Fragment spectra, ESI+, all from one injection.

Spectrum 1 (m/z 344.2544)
86.0965:100[C5H12N+] 185.1647:66[C10H21N2O+] 72.0810:40[C4H10N+] 213.1597:29[C11H21N2O2+] 186.1683:8 231.1702:6[C11H23N2O3+] 87.0997:5
Tentatively Val-Leu-Ile, CCC(C)C(NC(=O)C(CC(C)C)NC(=O)C(N)C(C)C)C(=O)O or a related isomer (C17H33N3O4, [M+H]+). Class: Polypeptides. Confidence 0.52. Retention 141 s.
Structure candidates for C17H33N3O4 [M+H]+, most likely first: 0.06 Val-Ile-Ile, CCC(C)C(NC(=O)C(NC(=O)C(N)C(C)C)C(C)CC)C(=O)O; 0.04 Val-Ile-Leu, CCC(C)C(NC(=O)C(N)C(C)C)C(=O)NC(CC(C)C)C(=O)O; 0.03 Val-Leu-Ile, CCC(C)C(NC(=O)C(CC(C)C)NC(=O)C(N)C(C)C)C(=O)O; 0.87 other

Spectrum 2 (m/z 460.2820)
86.0965:100[C5H12N+] 72.0810:37[C4H10N+] 70.0654:24[C4H8N+] 200.1389:23[C9H18N3O2+] 185.1648:19[C10H21N2O+] 215.1391:13[C10H19N2O3+] 74.0602:13[C3H8NO+] 249.1266:13[C18H17O+] 120.0805:12[C8H10N+] 213.1593:11[C11H21N2O2+] 233.1496:11[C10H21N2O4+] 217.0821:11[C8H13N2O5+] 173.1285:10[C8H17N2O2+] 201.1231:9[C9H17N2O3+] 118.0862:9[C5H12NO2+] 132.1017:8[C6H14NO2+] 228.1340:8[C10H18N3O3+] 150.0582:7
Ion formula probably C25H38N3O5+. This ion alone may not settle the call. Confidence 0.65. Retention 141 s.

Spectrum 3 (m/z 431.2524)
86.0964:100[C5H12N+] 70.0653:30[C4H8N+] 72.0810:17[C4H10N+] 143.1178:16[C7H15N2O+] 201.1230:15[C9H17N2O3+] 238.0740:14 132.1017:11[C6H14NO2+] 229.1544:9[C11H21N2O3+] 120.0807:8[C8H10N+] 245.1857:7[C12H25N2O3+] 230.1578:7 108.0112:7 87.0996:6 84.0807:6[C5H10N+] 243.1339:6[C11H19N2O4+] 173.1286:6[C8H17N2O2+] 187.0714:6[C7H11N2O4+] 229.1182:6[C10H17N2O4+]
Tentatively CCC(C)C(N)C(=O)NC(C)C(=O)NC(C(=O)NC(CCC(=O)O)C(=O)O)C(C)C or a related isomer (C19H34N4O7, [M+H]+). Confidence 0.51. Retention 142 s.

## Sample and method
Organism: Mus musculus
Mass spectrometer: Q Exactive
Method: C18 UHPLC, Q Exactive, positive mode
Material: feces
Strain: C57BL/6N
Data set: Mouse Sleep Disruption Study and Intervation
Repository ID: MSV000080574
